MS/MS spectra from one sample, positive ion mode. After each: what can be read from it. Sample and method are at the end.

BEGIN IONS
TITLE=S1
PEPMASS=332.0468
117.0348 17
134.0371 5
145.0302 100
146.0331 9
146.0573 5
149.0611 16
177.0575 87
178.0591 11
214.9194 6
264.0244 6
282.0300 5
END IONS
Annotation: No formula scored well. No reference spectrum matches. Retention time: 1.8 min.

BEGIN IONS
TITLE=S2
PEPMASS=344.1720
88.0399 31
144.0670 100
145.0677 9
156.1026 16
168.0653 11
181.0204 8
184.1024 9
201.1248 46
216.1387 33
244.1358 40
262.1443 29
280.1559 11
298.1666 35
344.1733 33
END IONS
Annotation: C16H26NO7+; most likely C16H25NO7 as [M+H]+. No structure assigned. This scan alone may not settle the call. Retention time: 2.3 min.
Peak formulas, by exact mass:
  344.1733 precursor
  298.1666 C15H24NO5+ (CH2O2 lost)
  280.1559 C15H22NO4+ (CH2O2 + H2O lost)
  244.1358 C15H18NO2+
  156.1026 C8H14NO2+
  144.0670 C6H10NO3+
  88.0399 C3H6NO2+

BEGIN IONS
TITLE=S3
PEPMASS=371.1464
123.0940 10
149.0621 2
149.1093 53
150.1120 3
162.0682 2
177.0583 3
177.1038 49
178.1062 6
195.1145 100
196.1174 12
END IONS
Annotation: Ion formula probably C16H23N2O8+. This scan alone may not settle the call. Retention time: 2.4 min.
Peak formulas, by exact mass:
  195.1145 C10H15N2O2+
  177.1038 C10H13N2O+
  149.1093 C9H13N2+
  123.0940 C7H11N2+

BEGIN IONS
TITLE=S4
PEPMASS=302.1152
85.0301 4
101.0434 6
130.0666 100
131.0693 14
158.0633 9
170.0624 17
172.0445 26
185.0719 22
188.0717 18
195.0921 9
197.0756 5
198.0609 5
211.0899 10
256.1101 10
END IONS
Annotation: C15H16N3O4+; most likely C15H15N3O4 as [M+H]+. No structure assigned. Retention time: 2.5 min.
Peak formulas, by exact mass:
  256.1101 C14H14N3O2+ (CH2O2 lost)
  211.0899 C13H11N2O+ (C2H5NO3 lost)
  195.0921 C13H11N2+
  188.0717 C11H10NO2+
  185.0719 C11H9N2O+
  170.0624 C11H8NO+
  130.0666 C9H8N+
  85.0301 C4H5O2+

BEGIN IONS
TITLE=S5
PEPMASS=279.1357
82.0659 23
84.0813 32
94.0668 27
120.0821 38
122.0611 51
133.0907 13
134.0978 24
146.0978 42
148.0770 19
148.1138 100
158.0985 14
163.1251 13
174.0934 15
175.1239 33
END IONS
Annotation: Candidate ion formulas, none certain: C14H19N2O4+, score 0.56. The first would be C14H18N2O4 as [M+H]+. Under C14H19N2O4+: fragment formulas: 175.1239 C11H15N2+, 174.0934 C11H12NO+, 163.1251 C10H15N2+, 158.0985 C11H12N+, 148.1138 C10H14N+, 148.0770 C9H10NO+, 146.0978 C10H12N+, 134.0978 C9H12N+, 122.0611 C7H8NO+, 120.0821 C8H10N+, 94.0668 C6H8N+, 84.0813 C5H10N+, 82.0659 C5H8N+. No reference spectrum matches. Retention time: 2.8 min.

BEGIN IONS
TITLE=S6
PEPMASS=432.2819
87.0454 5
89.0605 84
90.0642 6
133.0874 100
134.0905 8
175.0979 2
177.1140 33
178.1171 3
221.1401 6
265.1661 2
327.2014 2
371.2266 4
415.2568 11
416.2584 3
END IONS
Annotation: [M+NH4]+ of C18H38O10, probably Nonaethylene glycol, OCCOCCOCCOCCOCCOCCOCCOCCOCCO. Class: Organooxygen compounds. Retention time: 3.0 min.
Peak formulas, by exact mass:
  415.2568 C18H39O10+ (NH3 lost)
  221.1401 C10H21O5+ (piece *CCOCCOCCOCCOCCO)
  177.1140 C8H17O4+ (piece *CCOCCOCCOCCO)
  133.0874 C6H13O3+ (piece *CCOCCOCCO)
  89.0605 C4H9O2+ (piece *CCOCCO)
  87.0454 C4H7O2+
Structure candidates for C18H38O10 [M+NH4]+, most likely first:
  Nonaethylene glycol, OCCOCCOCCOCCOCCOCCOCCOCCOCCO 88%
  other 12%

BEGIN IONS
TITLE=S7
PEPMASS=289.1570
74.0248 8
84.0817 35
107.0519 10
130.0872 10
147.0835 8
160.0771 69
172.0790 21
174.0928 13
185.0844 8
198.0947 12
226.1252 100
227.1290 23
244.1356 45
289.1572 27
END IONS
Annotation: C16H21N2O3+; most likely C16H20N2O3 as [M+H]+. No structure assigned. Retention time: 3.1 min.
Peak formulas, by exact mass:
  289.1572 precursor
  244.1356 C15H18NO2+ (CH3NO lost)
  226.1252 C15H16NO+ (CH5NO2 lost)
  198.0947 C13H12NO+ (C3H9NO2 lost)
  174.0928 C11H12NO+
  160.0771 C10H10NO+
  130.0872 C6H12NO2+
  84.0817 C5H10N+
  74.0248 C2H4NO2+

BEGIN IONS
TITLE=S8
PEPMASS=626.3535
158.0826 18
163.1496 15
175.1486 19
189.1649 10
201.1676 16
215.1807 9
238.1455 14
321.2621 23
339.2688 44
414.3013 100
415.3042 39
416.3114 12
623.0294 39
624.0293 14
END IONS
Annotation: C32H52NO11+; most likely C32H51NO11 as [M+H]+. No structure assigned. Retention time: 4.4 min.
Peak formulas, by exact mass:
  416.3114 C30H40O+•
  321.2621 C24H33+
  238.1455 C13H20NO3+
  215.1807 C16H23+
  189.1649 C14H21+
  175.1486 C13H19+
  163.1496 C12H19+
  158.0826 C7H12NO3+
Structure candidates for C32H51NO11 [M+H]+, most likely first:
  Glycochenodeoxycholic acid 3-glucuronide, CC(CCC(=O)NCC(=O)O)C1CCC2C3C(O)CC4CC(OC5OC(C(=O)O)C(O)C(O)C5O)CCC4(C)C3CCC12C 47%
  CC(CCC(=O)NCC(=O)O)C1CCC2C3CCC4CC(OC5OC(C(=O)O)C(O)C(O)C5O)CCC4(C)C3CC(O)C12C (in silico) 5%
  other 48%

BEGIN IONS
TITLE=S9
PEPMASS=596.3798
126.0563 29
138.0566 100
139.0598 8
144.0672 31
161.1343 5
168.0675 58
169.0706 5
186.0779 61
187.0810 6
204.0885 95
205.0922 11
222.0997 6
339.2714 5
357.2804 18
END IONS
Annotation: [M+H]+ of C32H53NO9; a weak lead is CC(=O)NC1C(OC2CC3C4CCC(C(C)CCC(=O)O)C4(C)CCC3C3(C)CCC(O)CC23)OC(CO)C(O)C1O or something close to it. Class: Steroids and steroid derivatives. Retention time: 4.6 min.
Peak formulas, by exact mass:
  357.2804 C24H37O2+
  339.2714 C24H35O+
  222.0997 C8H16NO6+
  204.0885 C8H14NO5+
  186.0779 C8H12NO4+
  168.0675 C8H10NO3+
  161.1343 C12H17+
  144.0672 C6H10NO3+
  138.0566 C7H8NO2+
  126.0563 C6H8NO2+
Structure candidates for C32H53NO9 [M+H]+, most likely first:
  CC(=O)NC1C(OC2CC3C4CCC(C(C)CCC(=O)O)C4(C)CCC3C3(C)CCC(O)CC23)OC(CO)C(O)C1O 11%
  CC(=O)NC1C(OC2CCC3(C)C(C2)CC(O)C2C3CCC3(C)C(C(C)CCC(=O)O)CCC23)OC(CO)C(O)C1O 8%
  CC(=O)NC1C(OC2CC3CC(O)CCC3(C)C3CCC4(C)C(C(C)CCC(=O)O)CCC4C23)OC(CO)C(O)C1O 5%
  CC(=O)NC1C(OC2CCC3(C)C(CCC4C3CC(O)C3(C)C(C(C)CCC(=O)O)CCC43)C2)OC(CO)C(O)C1O 5%
  CC(=O)NC1C(OC2CCC3(C)C(C2)C(O)CC2C4CCC(C(C)CCC(=O)O)C4(C)CCC23)OC(CO)C(O)C1O 4%
  other 67%

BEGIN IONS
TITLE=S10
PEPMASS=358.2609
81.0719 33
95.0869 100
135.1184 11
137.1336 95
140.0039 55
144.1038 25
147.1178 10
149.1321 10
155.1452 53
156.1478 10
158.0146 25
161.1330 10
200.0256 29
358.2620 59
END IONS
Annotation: Tentatively the lipid CAR 12:1;O (C19H35NO5, [M+H]+). This scan alone may not settle the call. Retention time: 4.6 min.
Peak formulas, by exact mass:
  358.2620 precursor
  161.1330 C12H17+
  155.1452 C10H19O+
  147.1178 C11H15+
  144.1038 C7H14NO2+
  137.1336 C10H17+
  135.1184 C10H15+
  95.0869 C7H11+
  81.0719 C6H9+

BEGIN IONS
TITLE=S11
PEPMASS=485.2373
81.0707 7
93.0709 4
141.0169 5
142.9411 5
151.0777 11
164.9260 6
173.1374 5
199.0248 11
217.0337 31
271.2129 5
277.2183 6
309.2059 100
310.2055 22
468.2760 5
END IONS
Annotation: C22H38NaO10+; most likely C22H38O10 as [M+Na]+. No structure assigned. Retention time: 4.7 min.
Peak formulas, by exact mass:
  309.2059 C16H30NaO4+
  217.0337 C6H10NaO7+
  199.0248 C8H7O6+
  151.0777 C9H11O2+
  141.0169 C4H6NaO4+
  93.0709 C7H9+
  81.0707 C6H9+

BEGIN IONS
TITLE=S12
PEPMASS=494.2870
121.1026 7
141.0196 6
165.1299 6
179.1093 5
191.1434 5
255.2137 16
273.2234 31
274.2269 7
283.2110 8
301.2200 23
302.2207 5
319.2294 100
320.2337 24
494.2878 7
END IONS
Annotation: Small ions: 165.1299 C11H17O+, 121.1026 C9H13+. No formula scored well. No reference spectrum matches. Retention time: 5.1 min.

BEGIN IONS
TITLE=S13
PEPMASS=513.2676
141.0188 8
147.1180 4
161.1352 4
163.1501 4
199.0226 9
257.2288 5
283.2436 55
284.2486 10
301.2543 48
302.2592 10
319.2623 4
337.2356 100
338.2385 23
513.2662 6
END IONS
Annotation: C24H42NaO10+; most likely C24H42O10 as [M+Na]+. No structure assigned. This scan alone may not settle the call. Retention time: 5.2 min.
Peak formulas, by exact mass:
  513.2662 precursor
  337.2356 C18H34NaO4+
  319.2623 C19H36NaO2+
  257.2288 C19H29+
  199.0226 C6H8NaO6+
  141.0188 C6H5O4+
Structure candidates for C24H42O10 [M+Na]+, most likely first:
  12-O-Glucuronoside-13-hydroxyoctadec-9Z-enoate, CCCCCC(OC1OC(C(=O)O)C(O)C(O)C1O)C(O)CC=CCCCCCCCC(=O)O 6%
  10-Hydroxy-octadec-12Z-enoate-9-glucuronide, CCCCCC=CCC(O)C(CCCCCCCC(=O)O)OC1OC(C(=O)O)C(O)C(O)C1O 6%
  9-Hydroxy-10-O-glucuronoside-12Z-octadecenoate, CCCCCC=CCC(OC1OC(C(=O)O)C(O)C(O)C1O)C(O)CCCCCCCC(=O)O 5%
  12-Hydroxy-13-O-glucuronoside-octadec-9Z-enoate, CCCCCC(O)C(CC=CCCCCCCCC(=O)O)OC1OC(C(=O)O)C(O)C(O)C1O 3%
  other 80%

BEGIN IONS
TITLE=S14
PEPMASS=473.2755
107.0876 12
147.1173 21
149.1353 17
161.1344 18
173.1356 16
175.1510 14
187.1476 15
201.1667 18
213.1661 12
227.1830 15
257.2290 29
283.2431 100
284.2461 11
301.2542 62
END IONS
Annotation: Small ions: 161.1344 C12H17+, 107.0876 C8H11+. No formula scored well. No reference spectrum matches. Retention time: 5.2 min.

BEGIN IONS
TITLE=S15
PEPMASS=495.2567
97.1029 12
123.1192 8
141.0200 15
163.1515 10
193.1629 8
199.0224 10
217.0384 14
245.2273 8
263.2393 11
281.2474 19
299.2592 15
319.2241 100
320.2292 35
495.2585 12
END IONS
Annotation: Precursor loses C6H8O6 to 319.2241. Small ions: 123.1192 C9H15+, 97.1029 C7H13+. No formula scored well. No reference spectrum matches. Retention time: 5.4 min.

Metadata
Organism: Homo sapiens
Acquired on: maXis
Method: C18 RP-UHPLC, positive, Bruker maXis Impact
Material: urine
Treatment: before probiotic supplement
Clinical group: pregnant
Data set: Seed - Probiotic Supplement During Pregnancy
